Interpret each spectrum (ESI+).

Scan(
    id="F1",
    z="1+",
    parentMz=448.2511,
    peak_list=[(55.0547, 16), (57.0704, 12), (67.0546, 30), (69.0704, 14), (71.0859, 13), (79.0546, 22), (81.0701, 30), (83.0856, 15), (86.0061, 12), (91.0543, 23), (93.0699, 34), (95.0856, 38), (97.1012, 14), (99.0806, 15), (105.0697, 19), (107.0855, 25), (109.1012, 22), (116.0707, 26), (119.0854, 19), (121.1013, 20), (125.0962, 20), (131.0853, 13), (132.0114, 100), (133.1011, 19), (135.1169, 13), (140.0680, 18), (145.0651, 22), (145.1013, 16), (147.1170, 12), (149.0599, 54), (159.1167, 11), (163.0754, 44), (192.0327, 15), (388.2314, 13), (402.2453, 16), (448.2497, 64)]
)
Precursor loses CH2O2 to 402.2453, C2H4O2 to 388.2314. Tentative formulas, best first: C25H38NO4S+ 0.66. The first would be C25H37NO4S as [M+H]+. If C25H38NO4S+: assigned ions: 402.2453 C24H36NO2S+, 388.2314 C23H34NO2S+, 192.0327 C6H10NO4S+, 163.0754 C10H11O2+, 159.1167 C12H15+, 149.0599 C9H9O2+, 147.1170 C11H15+, 145.1013 C11H13+, 145.0651 C10H9O+, 135.1169 C10H15+, 133.1011 C10H13+, 132.0114 C4H6NO2S+, 131.0853 C10H11+, 125.0962 C8H13O+, 121.1013 C9H13+, 119.0854 C9H11+, 116.0707 C5H10NO2+, 109.1012 C8H13+, 107.0855 C8H11+, 105.0697 C8H9+, 99.0806 C6H11O+, 97.1012 C7H13+, 95.0856 C7H11+, 93.0699 C7H9+, 91.0543 C7H7+, 86.0061 C3H4NS+, 83.0856 C6H11+, 81.0701 C6H9+, 79.0546 C6H7+, 71.0859 C5H11+, 69.0704 C5H9+, 67.0546 C5H7+, 57.0704 C4H9+, 55.0547 C4H7+. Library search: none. Elutes at 227 s.

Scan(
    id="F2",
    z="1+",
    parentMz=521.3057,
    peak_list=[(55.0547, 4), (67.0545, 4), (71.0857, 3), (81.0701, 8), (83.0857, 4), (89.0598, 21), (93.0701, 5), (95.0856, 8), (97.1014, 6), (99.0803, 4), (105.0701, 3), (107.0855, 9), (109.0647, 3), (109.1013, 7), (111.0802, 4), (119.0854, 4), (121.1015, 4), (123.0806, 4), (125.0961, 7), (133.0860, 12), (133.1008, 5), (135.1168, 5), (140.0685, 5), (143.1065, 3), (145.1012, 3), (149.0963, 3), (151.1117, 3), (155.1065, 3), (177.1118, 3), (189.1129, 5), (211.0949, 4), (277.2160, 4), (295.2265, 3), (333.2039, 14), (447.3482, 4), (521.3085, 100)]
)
Small ions: 145.1012 C11H13+, 135.1168 C10H15+, 133.1008 C10H13+, 121.1015 C9H13+, 119.0854 C9H11+, 109.1013 C8H13+, 107.0855 C8H11+, 105.0701 C8H9+, 97.1014 C7H13+, 95.0856 C7H11+, 93.0701 C7H9+, 89.0598 C4H9O2+, 83.0857 C6H11+, 81.0701 C6H9+, 71.0857 C5H11+, 67.0545 C5H7+, 55.0547 C4H7+. Possible markers: 89.0598 (polyethylene glycol unit). No confident formula. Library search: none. Elutes at 226 s.

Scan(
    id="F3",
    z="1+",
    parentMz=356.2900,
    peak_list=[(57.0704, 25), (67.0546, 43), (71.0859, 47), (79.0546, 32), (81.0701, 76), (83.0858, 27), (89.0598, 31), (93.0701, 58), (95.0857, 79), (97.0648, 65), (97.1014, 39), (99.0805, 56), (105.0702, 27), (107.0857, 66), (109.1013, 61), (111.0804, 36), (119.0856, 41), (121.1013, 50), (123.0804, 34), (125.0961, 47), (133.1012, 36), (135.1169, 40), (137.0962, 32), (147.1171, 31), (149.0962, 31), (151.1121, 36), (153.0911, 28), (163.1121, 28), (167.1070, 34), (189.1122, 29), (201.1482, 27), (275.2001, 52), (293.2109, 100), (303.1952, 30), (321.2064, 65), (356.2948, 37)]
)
Small ions: 147.1171 C11H15+, 135.1169 C10H15+, 133.1012 C10H13+, 121.1013 C9H13+, 119.0856 C9H11+, 109.1013 C8H13+, 107.0857 C8H11+, 105.0702 C8H9+, 97.1014 C7H13+, 95.0857 C7H11+, 93.0701 C7H9+, 89.0598 C4H9O2+, 83.0858 C6H11+, 81.0701 C6H9+, 79.0546 C6H7+, 71.0859 C5H11+, 67.0546 C5H7+, 57.0704 C4H9+. Possible markers: 89.0598 (polyethylene glycol unit). Tentative formulas, best first: C19H38N3O3+ 0.23. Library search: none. Elutes at 204 s.

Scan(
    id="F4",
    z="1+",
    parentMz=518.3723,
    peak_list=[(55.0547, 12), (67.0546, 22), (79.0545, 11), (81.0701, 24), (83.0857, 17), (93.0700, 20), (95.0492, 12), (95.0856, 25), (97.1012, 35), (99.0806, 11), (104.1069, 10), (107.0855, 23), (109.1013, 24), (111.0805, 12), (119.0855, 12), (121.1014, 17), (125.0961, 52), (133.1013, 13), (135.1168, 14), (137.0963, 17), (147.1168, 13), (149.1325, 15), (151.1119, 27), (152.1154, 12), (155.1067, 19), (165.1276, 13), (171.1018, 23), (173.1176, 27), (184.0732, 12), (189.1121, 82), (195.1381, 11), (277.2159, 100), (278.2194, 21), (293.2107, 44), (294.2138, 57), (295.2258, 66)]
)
Small ions: 149.1325 C11H17+, 147.1168 C11H15+, 135.1168 C10H15+, 133.1013 C10H13+, 121.1014 C9H13+, 119.0855 C9H11+, 109.1013 C8H13+, 107.0855 C8H11+, 104.1069 C5H14NO+, 97.1012 C7H13+, 95.0856 C7H11+, 93.0700 C7H9+, 83.0857 C6H11+, 81.0701 C6H9+, 79.0545 C6H7+, 67.0546 C5H7+, 55.0547 C4H7+. No confident formula. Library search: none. Elutes at 225 s.

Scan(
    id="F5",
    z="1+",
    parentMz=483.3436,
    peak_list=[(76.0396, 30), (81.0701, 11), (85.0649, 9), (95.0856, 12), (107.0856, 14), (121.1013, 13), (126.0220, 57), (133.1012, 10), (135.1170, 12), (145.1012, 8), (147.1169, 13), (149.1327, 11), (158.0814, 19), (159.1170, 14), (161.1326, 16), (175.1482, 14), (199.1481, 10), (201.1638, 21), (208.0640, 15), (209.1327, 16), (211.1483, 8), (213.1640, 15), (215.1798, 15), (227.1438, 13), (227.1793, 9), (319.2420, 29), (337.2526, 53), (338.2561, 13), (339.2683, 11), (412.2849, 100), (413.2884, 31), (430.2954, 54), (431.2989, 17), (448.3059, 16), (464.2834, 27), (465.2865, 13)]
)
[M+NH4]+ of C26H43NO6; probably glycocholic acid, CC(CCC(=O)NCC(=O)O)C1CCC2C3C(O)CC4CC(O)CCC4(C)C3CC(O)C12C or a near isomer. Elutes at 180 s.
Peaks: 76.0396 C2H6NO2+ | 81.0701 C6H9+ | 85.0649 C5H9O+ | 95.0856 C7H11+ | 107.0856 C8H11+ | 121.1013 C9H13+ | 133.1012 C10H13+ | 135.1170 C10H15+ | 145.1012 C11H13+ | 147.1169 C11H15+ | 149.1327 C11H17+ | 158.0814 C7H12NO3+ | 159.1170 C12H15+ | 161.1326 C12H17+ | 175.1482 C13H19+ | 199.1481 C15H19+ | 201.1638 C15H21+ | 209.1327 C16H17+ | 211.1483 C16H19+ | 213.1640 C16H21+ | 215.1798 C16H23+ | 227.1438 C16H19O+ | 227.1793 C17H23+ | 319.2420 C24H31+ | 337.2526 C24H33O+ | 339.2683 C24H35O+ | 412.2849 C26H38NO3+ loss of H9NO3 | 430.2954 C26H40NO4+ loss of 2 H2O + NH3 | 448.3059 C26H42NO5+ loss of H2O + NH3
Ranked candidates for C26H43NO6 [M+NH4]+: 0.05 glycohyocholic acid, CC(CCC(=O)NCC(=O)O)C1CCC2C3C(O)C(O)C4CC(O)CCC4(C)C3CCC12C | 0.05 glycocholic acid, CC(CCC(=O)NCC(=O)O)C1CCC2C3C(O)CC4CC(O)CCC4(C)C3CC(O)C12C | 0.04 CC(CCC(=O)NCC(=O)O)C1CCC2C3(O)CCC4CC(O)CCC4(C)C3CC(O)C12C | 0.86 not listed

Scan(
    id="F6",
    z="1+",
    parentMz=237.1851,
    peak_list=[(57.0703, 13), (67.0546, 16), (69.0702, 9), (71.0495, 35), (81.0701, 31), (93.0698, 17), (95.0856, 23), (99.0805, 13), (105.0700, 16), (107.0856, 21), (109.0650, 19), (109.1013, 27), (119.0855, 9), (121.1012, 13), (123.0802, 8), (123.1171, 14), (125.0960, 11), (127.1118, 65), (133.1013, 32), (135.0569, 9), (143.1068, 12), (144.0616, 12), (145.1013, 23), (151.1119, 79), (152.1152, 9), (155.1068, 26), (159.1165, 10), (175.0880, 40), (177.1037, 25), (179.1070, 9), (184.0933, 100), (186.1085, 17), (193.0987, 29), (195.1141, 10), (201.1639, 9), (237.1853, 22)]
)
Composition C15H25O2+; not identified further. Elutes at 208 s.
Peaks: 57.0703 C4H9+ | 67.0546 C5H7+ | 69.0702 C5H9+ | 71.0495 C4H7O+ | 81.0701 C6H9+ | 93.0698 C7H9+ | 95.0856 C7H11+ | 99.0805 C6H11O+ | 105.0700 C8H9+ | 107.0856 C8H11+ | 109.0650 C7H9O+ | 109.1013 C8H13+ | 119.0855 C9H11+ | 121.1012 C9H13+ | 123.0802 C8H11O+ | 123.1171 C9H15+ | 125.0960 C8H13O+ | 127.1118 C8H15O+ | 133.1013 C10H13+ | 143.1068 C8H15O2+ loss of C7H10 | 151.1119 C10H15O+ loss of C5H10O | 155.1068 C9H15O2+ loss of C6H10 | 159.1165 C12H15+ loss of C3H10O2 | 179.1070 C11H15O2+ loss of C4H10 | 201.1639 C15H21+ loss of 2 H2O | 237.1853 precursor

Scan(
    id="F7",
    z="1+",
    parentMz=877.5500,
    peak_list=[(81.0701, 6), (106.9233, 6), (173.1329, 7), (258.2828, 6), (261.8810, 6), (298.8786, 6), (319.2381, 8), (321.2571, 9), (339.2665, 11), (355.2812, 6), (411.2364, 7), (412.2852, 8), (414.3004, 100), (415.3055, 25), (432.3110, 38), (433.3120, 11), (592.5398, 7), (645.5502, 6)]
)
Small ions: 173.1329 C13H17+, 81.0701 C6H9+. No confident formula. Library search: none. Elutes at 180 s.

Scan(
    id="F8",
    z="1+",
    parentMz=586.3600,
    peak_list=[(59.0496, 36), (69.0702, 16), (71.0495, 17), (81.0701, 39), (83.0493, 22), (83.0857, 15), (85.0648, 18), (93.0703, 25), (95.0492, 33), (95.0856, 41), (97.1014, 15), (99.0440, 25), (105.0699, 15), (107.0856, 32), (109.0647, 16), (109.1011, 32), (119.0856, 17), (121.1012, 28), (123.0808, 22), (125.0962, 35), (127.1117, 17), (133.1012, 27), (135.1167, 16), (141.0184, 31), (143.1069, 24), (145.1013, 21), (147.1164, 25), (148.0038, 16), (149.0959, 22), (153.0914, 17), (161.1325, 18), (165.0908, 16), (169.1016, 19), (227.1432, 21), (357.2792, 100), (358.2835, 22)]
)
Likely formula C30H48O10 ([M+NH4]+, ion C30H52NO10+). This scan alone may not settle the call. Elutes at 198 s.
Peaks: 59.0496 C3H7O+ | 69.0702 C5H9+ | 71.0495 C4H7O+ | 81.0701 C6H9+ | 83.0493 C5H7O+ | 83.0857 C6H11+ | 85.0648 C5H9O+ | 93.0703 C7H9+ | 95.0492 C6H7O+ | 95.0856 C7H11+ | 97.1014 C7H13+ | 99.0440 C5H7O2+ | 105.0699 C8H9+ | 107.0856 C8H11+ | 109.0647 C7H9O+ | 109.1011 C8H13+ | 119.0856 C9H11+ | 121.1012 C9H13+ | 123.0808 C8H11O+ | 125.0962 C8H13O+ | 127.1117 C8H15O+ | 133.1012 C10H13+ | 135.1167 C10H15+ | 141.0184 C6H5O4+ | 143.1069 C8H15O2+ | 145.1013 C11H13+ | 147.1164 C11H15+ | 149.0959 C10H13O+ | 153.0914 C9H13O2+ | 161.1325 C12H17+ | 165.0908 C10H13O2+ | 169.1016 C13H13+ | 227.1432 C16H19O+ | 357.2792 C24H37O2+
Ranked candidates for C30H48O10 [M+NH4]+: 0.11 CC(CCC(=O)O)C1CCC2C3C(O)CC4CC(OC5OC(C(=O)O)C(O)C(O)C5O)CCC4(C)C3CCC12C | 0.09 chenodeoxycholoyl-24-O-(beta-glucuronate), CC(CCC(=O)OC1OC(C(=O)O)C(O)C(O)C1O)C1CCC2C3C(O)CC4CC(O)CCC4(C)C3CCC12C | 0.05 hyodeoxycholate 6-O-(beta-glucuronate), CC(CCC(=O)O)C1CCC2C3CC(OC4OC(C(=O)O)C(O)C(O)C4O)C4CC(O)CCC4(C)C3CCC12C | 0.04 deoxycholic acid 3-glucuronide, CC(CCC(=O)O)C1CCC2C3CCC4CC(OC5OC(C(=O)O)C(O)C(O)C5O)CCC4(C)C3CC(O)C12C | 0.71 not listed

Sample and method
Organism or sample type: Homo sapiens
Instrument: Q Exactive
This injection: method: C18 reverse phase, positive ESI, Q Exactive; extract: ethanol-water (9:1); time: day 3; material: feces
